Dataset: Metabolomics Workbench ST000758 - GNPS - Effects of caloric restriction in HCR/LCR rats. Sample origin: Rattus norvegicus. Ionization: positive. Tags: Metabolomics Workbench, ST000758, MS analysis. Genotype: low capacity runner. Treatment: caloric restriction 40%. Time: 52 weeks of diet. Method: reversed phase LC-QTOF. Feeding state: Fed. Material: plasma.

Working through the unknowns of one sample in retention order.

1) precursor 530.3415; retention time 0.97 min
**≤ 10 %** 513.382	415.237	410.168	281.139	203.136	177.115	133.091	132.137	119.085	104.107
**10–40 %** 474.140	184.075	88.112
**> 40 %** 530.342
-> Fragments with one fitting formula: 119.085 C9H11+, 104.107 C5H14NO+, 88.112 C5H14N+. Often a marker: 104.107 (choline); isomers are possible.

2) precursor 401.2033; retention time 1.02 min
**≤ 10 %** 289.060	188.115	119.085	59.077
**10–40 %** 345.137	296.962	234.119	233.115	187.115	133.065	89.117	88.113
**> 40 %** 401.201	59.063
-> Fragments with one fitting formula: 119.085 C9H11+, 88.113 C5H14N+.

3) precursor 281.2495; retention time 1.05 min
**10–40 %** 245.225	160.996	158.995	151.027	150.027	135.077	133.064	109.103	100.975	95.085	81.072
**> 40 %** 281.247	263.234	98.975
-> Unassigned.

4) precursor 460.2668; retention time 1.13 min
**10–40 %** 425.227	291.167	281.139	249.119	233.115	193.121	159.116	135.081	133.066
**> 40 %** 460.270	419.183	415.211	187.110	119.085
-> Tentative composition C26H38NO6+. This scan alone may not settle the call.

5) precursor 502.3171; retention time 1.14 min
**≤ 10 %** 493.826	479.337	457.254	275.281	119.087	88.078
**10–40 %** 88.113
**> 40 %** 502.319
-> Fragments with one fitting formula: 119.087 C9H11+, 88.113 C5H14N+.

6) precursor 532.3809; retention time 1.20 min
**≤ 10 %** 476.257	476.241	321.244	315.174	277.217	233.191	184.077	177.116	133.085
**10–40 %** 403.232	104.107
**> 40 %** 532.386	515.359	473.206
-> Ion formula C28H54NO8+; adduct and structure open.
Peak formulas, by exact mass: m/z 184.077 C12H10NO+; m/z 233.191 C16H25O+; m/z 277.217 C18H29O2+; m/z 403.232 C20H35O8+; m/z 515.359 C28H51O8+; m/z 532.386 C28H54NO8+ (precursor)

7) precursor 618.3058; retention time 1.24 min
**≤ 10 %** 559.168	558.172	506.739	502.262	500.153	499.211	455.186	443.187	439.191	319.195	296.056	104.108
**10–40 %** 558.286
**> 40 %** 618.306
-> Mass differences fit C2H4O2 to 558.286. Fragments with one fitting formula: 104.108 C5H14NO+. Often a marker: 104.108 (choline); isomers are possible.

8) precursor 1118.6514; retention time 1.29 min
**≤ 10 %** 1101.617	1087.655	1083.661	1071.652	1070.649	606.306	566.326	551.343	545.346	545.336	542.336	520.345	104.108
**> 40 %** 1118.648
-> Mass differences fit CH4S to 1070.649. Fragments with one fitting formula: 104.108 C5H14NO+. Often a marker: 104.108 (choline); isomers are possible.

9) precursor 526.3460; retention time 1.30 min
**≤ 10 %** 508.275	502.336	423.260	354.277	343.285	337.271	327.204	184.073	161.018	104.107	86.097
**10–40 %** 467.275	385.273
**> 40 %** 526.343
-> Mass differences fit C3H9N to 467.275. Fragments with one fitting formula: 104.107 C5H14NO+, 86.097 C5H12N+.

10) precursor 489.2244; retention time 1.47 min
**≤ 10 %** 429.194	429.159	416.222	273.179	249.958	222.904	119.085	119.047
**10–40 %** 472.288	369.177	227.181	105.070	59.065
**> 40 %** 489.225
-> Fragments with one fitting formula: 119.085 C9H11+, 105.070 C8H9+.

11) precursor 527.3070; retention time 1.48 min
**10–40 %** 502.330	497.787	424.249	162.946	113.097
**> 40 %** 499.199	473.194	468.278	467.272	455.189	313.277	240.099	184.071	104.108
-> Not annotated.

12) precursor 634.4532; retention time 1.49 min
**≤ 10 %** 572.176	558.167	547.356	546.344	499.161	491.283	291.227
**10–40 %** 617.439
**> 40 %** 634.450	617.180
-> Ion formula C33H64NO10+; adduct and structure open. This scan alone may not settle the call. Much of the strong signal is not assigned to this ion.

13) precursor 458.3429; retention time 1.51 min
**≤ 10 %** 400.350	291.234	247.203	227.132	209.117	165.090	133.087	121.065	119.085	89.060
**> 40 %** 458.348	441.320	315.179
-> Mass differences fit NH3 to 441.320. Fragments with one fitting formula: 133.087 C6H13O3+.

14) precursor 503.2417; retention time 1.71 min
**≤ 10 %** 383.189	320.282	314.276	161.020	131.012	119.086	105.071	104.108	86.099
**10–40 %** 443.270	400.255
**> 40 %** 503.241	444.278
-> Fragments with one fitting formula: 119.086 C9H11+, 104.108 C5H14NO+.

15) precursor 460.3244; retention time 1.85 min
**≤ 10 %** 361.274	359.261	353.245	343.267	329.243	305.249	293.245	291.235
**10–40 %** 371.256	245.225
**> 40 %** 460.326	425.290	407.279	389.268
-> Tentative composition C24H46NO7+. This scan alone may not settle the call.
Peak formulas, by exact mass: m/z 359.261 C23H35O3+; m/z 361.274 C23H37O3+; m/z 389.268 C24H37O4+; m/z 407.279 C24H39O5+; m/z 425.290 C24H41O6+; m/z 460.326 C24H46NO7+ (precursor)

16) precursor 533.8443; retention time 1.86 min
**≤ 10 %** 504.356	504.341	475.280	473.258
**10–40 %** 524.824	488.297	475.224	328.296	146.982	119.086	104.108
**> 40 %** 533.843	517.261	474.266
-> Fragments with one fitting formula: 119.086 C9H11+, 104.108 C5H14NO+.

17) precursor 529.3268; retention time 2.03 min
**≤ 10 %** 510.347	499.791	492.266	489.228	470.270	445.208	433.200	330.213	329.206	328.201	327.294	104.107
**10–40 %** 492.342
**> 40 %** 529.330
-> Fragments with one fitting formula: 104.107 C5H14NO+. Often a marker: 104.107 (choline); isomers are possible.

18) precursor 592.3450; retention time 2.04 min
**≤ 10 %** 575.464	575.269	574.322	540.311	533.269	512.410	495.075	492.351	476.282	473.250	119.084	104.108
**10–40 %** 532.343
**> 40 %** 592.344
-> Fragments with one fitting formula: 104.108 C5H14NO+. Often a marker: 104.108 (choline); isomers are possible.

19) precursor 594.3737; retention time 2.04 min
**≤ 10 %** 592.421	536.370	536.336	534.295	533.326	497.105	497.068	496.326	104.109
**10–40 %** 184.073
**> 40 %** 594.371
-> Tentative formulas, best first: C29H57NO9P+ 0.16.

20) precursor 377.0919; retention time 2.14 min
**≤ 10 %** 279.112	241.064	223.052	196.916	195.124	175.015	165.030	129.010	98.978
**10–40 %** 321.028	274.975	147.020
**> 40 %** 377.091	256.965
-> Likely iron adduct ion: FeC17H23NO5+.

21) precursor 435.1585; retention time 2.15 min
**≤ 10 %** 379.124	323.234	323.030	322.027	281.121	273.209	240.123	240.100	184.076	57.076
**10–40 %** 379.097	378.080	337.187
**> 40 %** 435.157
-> Mass differences fit C4H8 to 379.097.

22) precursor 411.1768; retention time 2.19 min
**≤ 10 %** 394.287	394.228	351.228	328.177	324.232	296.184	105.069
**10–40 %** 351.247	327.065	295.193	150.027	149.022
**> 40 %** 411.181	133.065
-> Tentative composition C22H28NaO6+.

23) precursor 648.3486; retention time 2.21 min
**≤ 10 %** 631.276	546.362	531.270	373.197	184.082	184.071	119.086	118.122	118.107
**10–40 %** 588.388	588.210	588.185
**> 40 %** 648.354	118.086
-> Fragments with one fitting formula: 119.086 C9H11+, 118.122 C6H16NO+, 118.086 C5H12NO2+.

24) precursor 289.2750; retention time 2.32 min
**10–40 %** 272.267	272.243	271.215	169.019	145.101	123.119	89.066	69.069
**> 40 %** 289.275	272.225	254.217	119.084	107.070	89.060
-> Fragments with one fitting formula: 107.070 C4H11O3+, 89.060 C4H9O2+. Often a marker: 89.060 (polyethylene glycol unit); isomers are possible.

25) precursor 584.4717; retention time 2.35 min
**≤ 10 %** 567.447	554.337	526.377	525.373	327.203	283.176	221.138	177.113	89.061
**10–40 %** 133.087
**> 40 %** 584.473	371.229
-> [M+NH4]+ of C30H62O9; a weak lead is CCCCCCCCCCCCCCOCCOCCOCCOCCOCCOCCOCCOCCO or something close to it. Class: Organooxygen compounds.
Peak formulas, by exact mass: m/z 133.087 C6H13O3+; m/z 177.113 C8H17O4+; m/z 327.203 C14H31O8+; m/z 371.229 C16H35O9+; m/z 567.447 C30H63O9+; m/z 584.473 C30H66NO9+ (precursor)
Candidates for C30H62O9 [M+NH4]+, with the chance of each: CCCCCCCCCCCCCCOCCOCCOCCOCCOCCOCCOCCOCCO: 0.39; CCCCCCCCCCCCC(C)OCCOCCOCCOCCOCCOCCOCCOCCO (in silico): 0.05; none of these: 0.56

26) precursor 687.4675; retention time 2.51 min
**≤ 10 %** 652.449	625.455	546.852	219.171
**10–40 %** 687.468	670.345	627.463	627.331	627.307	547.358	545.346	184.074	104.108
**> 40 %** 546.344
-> Tentative formulas, best first: C38H63N4O7+ 0.10. Fragments with one fitting formula: 104.108 C5H14NO+.

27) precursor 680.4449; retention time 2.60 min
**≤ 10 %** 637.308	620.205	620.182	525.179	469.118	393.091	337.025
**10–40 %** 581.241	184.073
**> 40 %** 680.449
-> Tentative composition C34H67NO10P+.

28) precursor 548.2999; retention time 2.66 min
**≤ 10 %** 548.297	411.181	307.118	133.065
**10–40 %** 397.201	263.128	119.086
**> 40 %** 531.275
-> Ion C33H42NO6+, likely [M+NH4]+ of C33H38O6; structure open.
Peak formulas, by exact mass: m/z 119.086 C9H11+; m/z 133.065 C9H9O+; m/z 263.128 C15H19O4+; m/z 307.118 C16H19O6+; m/z 397.201 C24H29O5+; m/z 411.181 C24H27O6+; m/z 531.275 C33H39O6+; m/z 548.297 C33H42NO6+ (precursor)

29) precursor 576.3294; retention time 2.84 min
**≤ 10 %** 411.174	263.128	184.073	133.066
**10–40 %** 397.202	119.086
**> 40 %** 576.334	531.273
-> Tentative formulas, best first: C28H51NO9P+ 0.62; C26H52NNaO9P+ 0.17; C35H46NO6+ 0.14. Top candidate: [M+H]+ of C28H50NO9P. Under C28H51NO9P+: fragment formulas: 531.273 C26H44O9P+, 397.202 C17H34O8P+, 263.128 C15H19O4+, 133.066 C9H9O+, 119.086 C9H11+. Mass differences fit C2H7N to 531.273.
